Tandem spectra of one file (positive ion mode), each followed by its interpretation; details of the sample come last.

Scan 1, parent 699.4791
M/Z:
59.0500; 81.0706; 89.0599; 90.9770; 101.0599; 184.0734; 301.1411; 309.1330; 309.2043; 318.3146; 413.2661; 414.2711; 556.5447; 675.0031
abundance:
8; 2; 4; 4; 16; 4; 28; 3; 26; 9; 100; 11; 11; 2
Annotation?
Best ion formula, uncertain: C40H68NaO8+. Elutes at 35.9 min.
Peak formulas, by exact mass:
59.0500 C3H7O+
101.0599 C5H9O2+
301.1411 C16H22NaO4+
309.2043 C16H30NaO4+
413.2661 C24H38NaO4+
Ranked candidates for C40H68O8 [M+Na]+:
19% CC(CCC(=O)O)C1CCC2C3C(O)CC4CC(OC(=O)CCCCCCCCCCCCCCC(=O)O)CCC4(C)C3CC(O)C12C (in silico)
81% not listed

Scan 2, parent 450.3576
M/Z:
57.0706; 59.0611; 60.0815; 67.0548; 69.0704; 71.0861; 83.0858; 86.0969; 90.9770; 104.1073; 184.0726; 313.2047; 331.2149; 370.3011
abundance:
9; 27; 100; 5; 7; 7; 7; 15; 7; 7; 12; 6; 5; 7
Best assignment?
Best ion formula, uncertain: C27H48NO4+. The call may need more than this one scan. Elutes at 35.9 min.
Peak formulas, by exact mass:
57.0706 C4H9+
60.0815 C3H10N+
67.0548 C5H7+
69.0704 C5H9+
71.0861 C5H11+
83.0858 C6H11+
86.0969 C5H12N+
104.1073 C5H14NO+
184.0726 C9H12O4+•

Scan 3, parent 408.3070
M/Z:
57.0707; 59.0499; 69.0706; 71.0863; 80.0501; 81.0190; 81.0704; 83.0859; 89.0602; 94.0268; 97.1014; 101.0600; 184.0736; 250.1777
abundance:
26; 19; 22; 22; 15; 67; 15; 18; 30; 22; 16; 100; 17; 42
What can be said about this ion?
Small ions: 101.0600 C5H9O2+, 97.1014 C7H13+, 89.0602 C4H9O2+, 83.0859 C6H11+, 81.0704 C6H9+, 80.0501 C5H6N+, 71.0863 C5H11+, 69.0706 C5H9+, 59.0499 C3H7O+. Possible markers: 89.0602 (polyethylene glycol unit). Elutes at 35.9 min.

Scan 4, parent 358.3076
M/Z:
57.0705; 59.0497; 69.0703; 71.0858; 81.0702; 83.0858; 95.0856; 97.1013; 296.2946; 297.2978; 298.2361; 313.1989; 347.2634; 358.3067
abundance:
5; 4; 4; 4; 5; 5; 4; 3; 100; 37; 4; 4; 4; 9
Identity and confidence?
Best ion formula, uncertain: C22H41NNaO+. This ion alone may not settle the call. Elutes at 36.2 min.
Peak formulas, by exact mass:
57.0705 C4H9+
81.0702 C6H9+
83.0858 C6H11+
95.0856 C7H11+
296.2946 C19H38NO+
358.3067 precursor

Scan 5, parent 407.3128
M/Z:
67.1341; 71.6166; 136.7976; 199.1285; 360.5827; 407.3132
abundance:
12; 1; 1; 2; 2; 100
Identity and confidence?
Ion formula C23H44NaO4+; adduct and structure open. This ion alone may not settle the call. Elutes at 36.1 min.

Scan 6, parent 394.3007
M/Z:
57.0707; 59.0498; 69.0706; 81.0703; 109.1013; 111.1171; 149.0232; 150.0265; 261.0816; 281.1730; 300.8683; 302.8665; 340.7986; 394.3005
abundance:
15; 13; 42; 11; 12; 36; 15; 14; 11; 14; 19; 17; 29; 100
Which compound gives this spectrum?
Best ion formula, uncertain: C22H42NaO4+. The selected precursor is its M+1 isotope peak. Elutes at 36.1 min.

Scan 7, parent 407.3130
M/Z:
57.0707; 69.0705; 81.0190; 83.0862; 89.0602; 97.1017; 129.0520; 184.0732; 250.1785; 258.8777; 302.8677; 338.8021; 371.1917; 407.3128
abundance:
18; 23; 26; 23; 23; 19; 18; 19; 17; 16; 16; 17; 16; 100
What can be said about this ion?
Small ions: 97.1017 C7H13+, 89.0602 C4H9O2+, 83.0862 C6H11+, 69.0705 C5H9+. Possible markers: 89.0602 (polyethylene glycol unit). Elutes at 36.0 min.

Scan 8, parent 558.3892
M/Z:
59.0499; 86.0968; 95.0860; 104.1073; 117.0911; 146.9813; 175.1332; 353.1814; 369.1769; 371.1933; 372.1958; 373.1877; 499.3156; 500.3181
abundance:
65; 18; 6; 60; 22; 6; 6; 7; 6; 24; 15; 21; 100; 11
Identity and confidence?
C28H58NNaO6P+; most likely C28H58NO6P as [M+Na]+. No structure assigned. Likely class: Glycerophospholipids. Elutes at 36.1 min.
Peak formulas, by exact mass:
59.0499 C3H7O+
86.0968 C5H12N+
95.0860 C7H11+
104.1073 C5H14NO+
117.0911 C6H13O2+
146.9813 C2H5NaO4P+
175.1332 C9H19O3+
499.3156 C25H49NaO6P+
Ranked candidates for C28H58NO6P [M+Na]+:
18% CCCCCCCCCCCCCCCCCCOCC(CP(=O)([O-])OCC[N+](C)(C)C)OC(C)=O
13% 1-octadecyl-2-(1E-ethenyl)-glycero-3-phosphocholine, C=COC(COCCCCCCCCCCCCCCCCCC)COP(=O)([O-])OCC[N+](C)(C)C
5% CCCCCCC=CCCCCCCCCCCCOCC(COP(=O)([O-])OCC[N+](C)(C)C)OC
64% not listed

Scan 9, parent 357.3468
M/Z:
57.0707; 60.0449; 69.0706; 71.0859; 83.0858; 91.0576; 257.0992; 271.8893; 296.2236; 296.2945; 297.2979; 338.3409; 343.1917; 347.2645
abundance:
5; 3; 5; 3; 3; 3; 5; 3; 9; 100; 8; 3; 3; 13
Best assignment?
Best ion formula, uncertain: C21H45N2O2+. Elutes at 36.0 min.

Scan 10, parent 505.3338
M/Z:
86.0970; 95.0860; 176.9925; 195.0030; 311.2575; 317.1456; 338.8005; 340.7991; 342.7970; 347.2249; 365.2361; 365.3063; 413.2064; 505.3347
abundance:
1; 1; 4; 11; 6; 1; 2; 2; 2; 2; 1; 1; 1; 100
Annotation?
Ion formula C24H50NaO9+; adduct and structure open. This ion alone may not settle the call. Elutes at 36.1 min.

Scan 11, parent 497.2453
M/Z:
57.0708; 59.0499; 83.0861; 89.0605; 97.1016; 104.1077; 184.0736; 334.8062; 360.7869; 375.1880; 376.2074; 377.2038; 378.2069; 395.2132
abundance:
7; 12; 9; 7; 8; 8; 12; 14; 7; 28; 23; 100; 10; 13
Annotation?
Small ions: 104.1077 C5H14NO+, 97.1016 C7H13+, 89.0605 C4H9O2+, 83.0861 C6H11+, 59.0499 C3H7O+. Elutes at 36.2 min.

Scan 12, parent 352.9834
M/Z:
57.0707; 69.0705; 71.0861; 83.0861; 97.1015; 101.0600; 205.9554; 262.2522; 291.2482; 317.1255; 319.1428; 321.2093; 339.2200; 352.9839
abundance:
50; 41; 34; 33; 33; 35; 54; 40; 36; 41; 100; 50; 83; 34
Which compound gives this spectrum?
Small ions: 101.0600 C5H9O2+, 97.1015 C7H13+, 83.0861 C6H11+, 71.0861 C5H11+, 69.0705 C5H9+. Elutes at 35.9 min.

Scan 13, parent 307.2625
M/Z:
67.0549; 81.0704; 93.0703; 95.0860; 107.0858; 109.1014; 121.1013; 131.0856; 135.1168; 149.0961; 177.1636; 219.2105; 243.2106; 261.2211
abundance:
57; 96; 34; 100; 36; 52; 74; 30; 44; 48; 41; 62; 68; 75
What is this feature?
C20H35O2+; most likely C20H34O2 as [M+H]+. No structure assigned. Likely class: Fatty Acyls. Elutes at 36.1 min.
Peak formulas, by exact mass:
67.0549 C5H7+
81.0704 C6H9+
93.0703 C7H9+
95.0860 C7H11+
107.0858 C8H11+
109.1014 C8H13+
121.1013 C9H13+
131.0856 C10H11+
135.1168 C10H15+
149.0961 C10H13O+
177.1636 C13H21+
219.2105 C16H27+
243.2106 C18H27+
261.2211 C18H29O+

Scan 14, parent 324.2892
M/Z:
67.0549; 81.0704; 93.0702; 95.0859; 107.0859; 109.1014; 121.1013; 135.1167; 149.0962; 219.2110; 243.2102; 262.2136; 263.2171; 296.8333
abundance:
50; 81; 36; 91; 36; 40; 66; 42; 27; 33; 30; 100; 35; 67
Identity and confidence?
C20H38NO2+; most likely C20H34O2 as [M+NH4]+. No structure assigned. Elutes at 36.1 min.
Peak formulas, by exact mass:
67.0549 C5H7+
81.0704 C6H9+
93.0702 C7H9+
95.0859 C7H11+
107.0859 C8H11+
109.1014 C8H13+
121.1013 C9H13+
135.1167 C10H15+
149.0962 C10H13O+
219.2110 C16H27+

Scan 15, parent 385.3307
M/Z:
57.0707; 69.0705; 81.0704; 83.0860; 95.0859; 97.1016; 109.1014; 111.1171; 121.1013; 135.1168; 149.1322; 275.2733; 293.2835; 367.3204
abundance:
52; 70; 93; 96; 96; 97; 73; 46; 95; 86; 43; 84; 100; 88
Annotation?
Ion formula C23H45O4+; adduct and structure open. Elutes at 36.1 min.
Peak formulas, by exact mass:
57.0707 C4H9+
69.0705 C5H9+
81.0704 C6H9+
83.0860 C6H11+
95.0859 C7H11+
97.1016 C7H13+
109.1014 C8H13+
111.1171 C8H15+
121.1013 C9H13+
135.1168 C10H15+
149.1322 C11H17+
275.2733 C20H35+
367.3204 C23H43O3+

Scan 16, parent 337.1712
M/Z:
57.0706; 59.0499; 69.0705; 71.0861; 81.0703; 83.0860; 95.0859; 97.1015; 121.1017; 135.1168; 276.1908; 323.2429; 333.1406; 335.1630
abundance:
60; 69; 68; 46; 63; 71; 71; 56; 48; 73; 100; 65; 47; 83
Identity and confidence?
Small ions: 135.1168 C10H15+, 121.1017 C9H13+, 97.1015 C7H13+, 95.0859 C7H11+, 83.0860 C6H11+, 81.0703 C6H9+, 71.0861 C5H11+, 69.0705 C5H9+, 59.0499 C3H7O+, 57.0706 C4H9+. Elutes at 35.9 min.

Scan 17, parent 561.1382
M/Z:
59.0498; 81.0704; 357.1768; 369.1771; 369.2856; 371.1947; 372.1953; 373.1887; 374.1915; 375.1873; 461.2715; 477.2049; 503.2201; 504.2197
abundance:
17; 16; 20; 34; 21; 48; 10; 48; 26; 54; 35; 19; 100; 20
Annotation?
Small ions: 81.0704 C6H9+, 59.0498 C3H7O+. Elutes at 36.2 min.

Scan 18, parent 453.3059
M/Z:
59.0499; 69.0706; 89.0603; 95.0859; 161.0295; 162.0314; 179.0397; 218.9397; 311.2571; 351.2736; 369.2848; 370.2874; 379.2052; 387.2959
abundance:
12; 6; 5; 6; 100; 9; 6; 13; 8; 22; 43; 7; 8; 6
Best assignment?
Best ion formula, uncertain: C22H45O9+. The call may need more than this one scan. Elutes at 36.0 min.

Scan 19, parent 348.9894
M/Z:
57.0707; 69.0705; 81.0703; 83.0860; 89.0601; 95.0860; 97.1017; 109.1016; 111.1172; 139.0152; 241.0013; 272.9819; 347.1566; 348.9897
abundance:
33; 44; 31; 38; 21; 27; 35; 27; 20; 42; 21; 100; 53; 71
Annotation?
C9H18Cl3NaO4P+; most likely C9H18Cl3O4P as [M+Na]+. No structure assigned. Elutes at 36.0 min.
Peak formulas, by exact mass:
57.0707 C4H9+
69.0705 C5H9+
81.0703 C6H9+
83.0860 C6H11+
95.0860 C7H11+
97.1017 C7H13+
109.1016 C8H13+
111.1172 C8H15+
272.9819 C6H13Cl2NaO4P+
348.9897 precursor
Ranked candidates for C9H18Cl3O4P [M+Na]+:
10% Tris(1-chloro-2-propyl)phosphate, CC(CCl)OP(=O)(OC(C)CCl)OC(C)CCl
3% Tris(3-chloropropyl) phosphate, O=P(OCCCCl)(OCCCCl)OCCCCl
87% not listed

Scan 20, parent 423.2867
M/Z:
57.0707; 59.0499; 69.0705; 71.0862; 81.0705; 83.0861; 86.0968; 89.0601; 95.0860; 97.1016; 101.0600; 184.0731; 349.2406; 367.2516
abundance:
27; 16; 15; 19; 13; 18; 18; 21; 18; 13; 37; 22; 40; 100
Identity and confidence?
Small ions: 101.0600 C5H9O2+, 97.1016 C7H13+, 95.0860 C7H11+, 89.0601 C4H9O2+, 86.0968 C5H12N+, 83.0861 C6H11+, 81.0705 C6H9+, 71.0862 C5H11+, 69.0705 C5H9+, 59.0499 C3H7O+. Possible markers: 89.0601 (polyethylene glycol unit). Elutes at 36.2 min.

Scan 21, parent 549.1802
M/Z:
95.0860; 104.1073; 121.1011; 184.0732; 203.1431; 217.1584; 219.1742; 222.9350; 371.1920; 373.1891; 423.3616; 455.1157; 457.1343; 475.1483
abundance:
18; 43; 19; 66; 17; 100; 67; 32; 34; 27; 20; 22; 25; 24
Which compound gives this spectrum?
Small ions: 121.1011 C9H13+, 104.1073 C5H14NO+, 95.0860 C7H11+. Possible markers: 104.1073 (choline). Elutes at 35.9 min.

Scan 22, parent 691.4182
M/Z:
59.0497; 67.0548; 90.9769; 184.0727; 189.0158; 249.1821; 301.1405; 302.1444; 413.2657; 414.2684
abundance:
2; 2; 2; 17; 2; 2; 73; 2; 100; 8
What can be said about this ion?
C40H60NaO8+; most likely C40H60O8 as [M+Na]+. No structure assigned. Elutes at 35.9 min.

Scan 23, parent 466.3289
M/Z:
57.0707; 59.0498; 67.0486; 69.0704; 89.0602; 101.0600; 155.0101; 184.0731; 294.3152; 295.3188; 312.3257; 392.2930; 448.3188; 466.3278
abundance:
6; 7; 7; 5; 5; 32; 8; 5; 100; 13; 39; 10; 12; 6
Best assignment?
C23H49NO6P+; most likely C23H48NO6P as [M+H]+. No structure assigned. Likely class: Glycerophospholipids. Elutes at 36.0 min.
Peak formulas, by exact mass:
57.0707 C4H9+
59.0498 C3H7O+
69.0704 C5H9+
101.0600 C5H9O2+
155.0101 C3H8O5P+
184.0731 C5H15NO4P+
294.3152 C20H40N+
392.2930 C20H43NO4P+
448.3188 C23H47NO5P+
466.3278 precursor

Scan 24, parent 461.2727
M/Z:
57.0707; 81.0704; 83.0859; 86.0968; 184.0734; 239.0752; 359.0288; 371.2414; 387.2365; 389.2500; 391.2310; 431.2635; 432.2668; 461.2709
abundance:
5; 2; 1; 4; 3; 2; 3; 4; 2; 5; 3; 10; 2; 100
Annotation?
Neutral losses: CH2O to 431.2635. Small ions: 86.0968 C5H12N+, 83.0859 C6H11+, 81.0704 C6H9+. Elutes at 36.0 min.

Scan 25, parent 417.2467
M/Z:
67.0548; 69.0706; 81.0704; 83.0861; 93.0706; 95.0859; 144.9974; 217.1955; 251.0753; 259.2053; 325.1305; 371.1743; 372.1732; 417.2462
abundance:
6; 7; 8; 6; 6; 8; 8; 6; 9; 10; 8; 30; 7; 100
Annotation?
Small ions: 95.0859 C7H11+, 93.0706 C7H9+, 83.0861 C6H11+, 81.0704 C6H9+, 69.0706 C5H9+, 67.0548 C5H7+. Elutes at 36.1 min.

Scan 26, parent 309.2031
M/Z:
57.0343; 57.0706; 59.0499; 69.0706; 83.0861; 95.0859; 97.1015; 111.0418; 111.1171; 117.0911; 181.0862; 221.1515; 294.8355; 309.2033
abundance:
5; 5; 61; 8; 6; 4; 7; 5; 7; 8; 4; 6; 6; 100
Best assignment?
[M+Na]+ of C16H30O4; a weak lead is 2,2,4-Trimethyl-1,3-pentadienol diisobutyrate, CC(C)C(=O)OCC(C)(C)C(OC(=O)C(C)C)C(C)C or something close to it. Elutes at 36.0 min.
Peak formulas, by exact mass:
57.0343 C3H5O+
57.0706 C4H9+
59.0499 C3H7O+
69.0706 C5H9+
83.0861 C6H11+
95.0859 C7H11+
97.1015 C7H13+
111.0418 C4H8NaO2+
111.1171 C8H15+
117.0911 C6H13O2+
221.1515 C12H22NaO2+
309.2033 precursor
Ranked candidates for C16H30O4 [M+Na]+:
50% 2,2,4-Trimethyl-1,3-pentadienol diisobutyrate, CC(C)C(=O)OCC(C)(C)C(OC(=O)C(C)C)C(C)C
50% not listed

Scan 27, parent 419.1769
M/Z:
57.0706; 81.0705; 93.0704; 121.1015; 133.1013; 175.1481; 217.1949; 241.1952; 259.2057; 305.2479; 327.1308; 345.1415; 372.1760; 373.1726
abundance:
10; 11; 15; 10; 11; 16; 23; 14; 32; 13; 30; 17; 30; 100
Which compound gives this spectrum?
Neutral losses: CH2O2 to 373.1726. Small ions: 133.1013 C10H13+, 121.1015 C9H13+, 93.0704 C7H9+, 81.0705 C6H9+, 57.0706 C4H9+. Elutes at 36.2 min.

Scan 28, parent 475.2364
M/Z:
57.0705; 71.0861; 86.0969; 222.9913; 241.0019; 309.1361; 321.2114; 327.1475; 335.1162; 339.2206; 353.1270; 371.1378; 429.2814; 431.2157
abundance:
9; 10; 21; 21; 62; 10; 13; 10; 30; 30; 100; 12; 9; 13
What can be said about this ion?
Small ions: 86.0969 C5H12N+, 71.0861 C5H11+, 57.0705 C4H9+. Elutes at 35.9 min.

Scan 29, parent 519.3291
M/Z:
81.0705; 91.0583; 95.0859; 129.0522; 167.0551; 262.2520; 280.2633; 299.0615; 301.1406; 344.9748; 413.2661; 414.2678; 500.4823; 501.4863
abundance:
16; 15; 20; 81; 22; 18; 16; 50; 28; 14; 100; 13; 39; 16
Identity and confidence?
Small ions: 95.0859 C7H11+, 81.0705 C6H9+. Elutes at 35.9 min.

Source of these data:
Organism: Bathymodiolus azoricus
MS platform: Q Exactive
Preparation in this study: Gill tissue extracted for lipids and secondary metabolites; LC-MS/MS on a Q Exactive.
Material: gill tissue
Data set: Bathymodiolus comp
Repository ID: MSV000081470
